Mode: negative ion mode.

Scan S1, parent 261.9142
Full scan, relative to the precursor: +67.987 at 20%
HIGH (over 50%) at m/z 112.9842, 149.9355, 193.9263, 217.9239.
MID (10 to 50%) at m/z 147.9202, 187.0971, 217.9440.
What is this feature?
Reads as inorganic or metal-containing ion. Estimated probability 0.80. Observed at 21.0 min. Collision energy 21.5.

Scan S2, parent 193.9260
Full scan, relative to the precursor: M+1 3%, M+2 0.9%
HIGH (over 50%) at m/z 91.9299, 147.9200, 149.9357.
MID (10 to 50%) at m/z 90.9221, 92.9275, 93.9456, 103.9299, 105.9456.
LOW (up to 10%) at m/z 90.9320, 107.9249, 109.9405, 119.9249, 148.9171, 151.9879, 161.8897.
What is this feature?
Reads as inorganic or metal-containing ion. Estimated probability 0.80. Observed at 21.0 min. Collision energy 21.5.

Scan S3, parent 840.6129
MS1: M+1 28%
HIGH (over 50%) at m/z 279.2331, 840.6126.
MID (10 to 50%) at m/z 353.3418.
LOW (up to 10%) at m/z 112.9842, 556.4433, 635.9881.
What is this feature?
C47H87NO9P-; most likely C47H88NO9P as [M-H]-. No structure assigned. This scan alone may not settle the call. Estimated probability 0.76. Observed at 21.0 min. Collision energy 21.5.
Peak assignments: 279.2331 C18H31O2-; 353.3418 C23H45O2-; 840.6126 C47H87NO9P- precursor
Ranked candidates for C47H88NO9P [M-H]-: CCCCCC=CCC=CCCCCCCCC(=O)OCC(COP(=O)(O)OCCNC(=O)CCCCCCC)OC(=O)CCCCCCCCCCCCCCC 0.05; CCCCCC=CCC=CCCCCCCCC(=O)OC(COC(=O)CCCCCCCCCCCCCCC)COP(=O)(O)OCCNC(=O)CCCCCCC 0.03; CCCCCC=CCC=CCCCCCCCC(=O)OCC(COP(=O)(O)OCCNC(=O)CCCCC)OC(=O)CCCCCCCCCCCCCCCCC 0.03; other 0.89

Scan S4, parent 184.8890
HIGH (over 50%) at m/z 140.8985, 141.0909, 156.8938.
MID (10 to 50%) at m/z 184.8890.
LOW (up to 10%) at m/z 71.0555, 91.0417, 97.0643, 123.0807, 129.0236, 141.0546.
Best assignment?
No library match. Formula: undetermined. Neutral losses: CO to 156.8938, CO2 to 140.8985. The spectrum may be mixed. Observed at 21.0 min. Collision energy 21.5.

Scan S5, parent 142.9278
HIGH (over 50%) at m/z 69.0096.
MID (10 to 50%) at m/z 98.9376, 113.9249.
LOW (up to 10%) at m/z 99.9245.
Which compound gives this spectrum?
Reads as inorganic or metal-containing ion. This scan alone may not settle the call. Estimated probability 0.78. The spectrum may be mixed. Observed at 21.1 min. Collision energy 21.5.

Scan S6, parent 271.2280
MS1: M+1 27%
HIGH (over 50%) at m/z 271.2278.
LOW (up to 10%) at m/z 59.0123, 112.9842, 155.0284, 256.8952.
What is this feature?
Tentative composition C16H31O3-. This scan alone may not settle the call. Observed at 21.1 min. Collision energy 21.5.

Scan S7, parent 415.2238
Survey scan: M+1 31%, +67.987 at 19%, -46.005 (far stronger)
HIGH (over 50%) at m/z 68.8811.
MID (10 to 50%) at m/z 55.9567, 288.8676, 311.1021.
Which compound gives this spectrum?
Tentative composition C23H31N2O5-. Some main peaks are unassigned, so the spectrum may be mixed. Observed at 21.1 min. Collision energy 21.5.

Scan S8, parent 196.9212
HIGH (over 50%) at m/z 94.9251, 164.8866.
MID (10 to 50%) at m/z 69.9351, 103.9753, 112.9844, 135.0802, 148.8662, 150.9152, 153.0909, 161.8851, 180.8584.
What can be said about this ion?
Reads as inorganic or metal-containing ion. Estimated probability 0.80. The spectrum may be mixed. Observed at 21.1 min. Collision energy 21.5.

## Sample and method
Organism or sample type: Solanum lycopersicum
MS platform: Thermo Q Exactive Plus Orbitrap
Study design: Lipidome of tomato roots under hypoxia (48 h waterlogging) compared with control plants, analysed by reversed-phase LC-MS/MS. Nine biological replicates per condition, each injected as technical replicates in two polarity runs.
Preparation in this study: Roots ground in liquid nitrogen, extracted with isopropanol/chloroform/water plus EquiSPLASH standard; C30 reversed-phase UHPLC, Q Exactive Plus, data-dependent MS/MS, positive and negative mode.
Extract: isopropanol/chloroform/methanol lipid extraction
Method: C30 reversed phase, negative mode
Treatment: control (no waterlogging)
Material: roots
Strain: Moneymaker
Dataset: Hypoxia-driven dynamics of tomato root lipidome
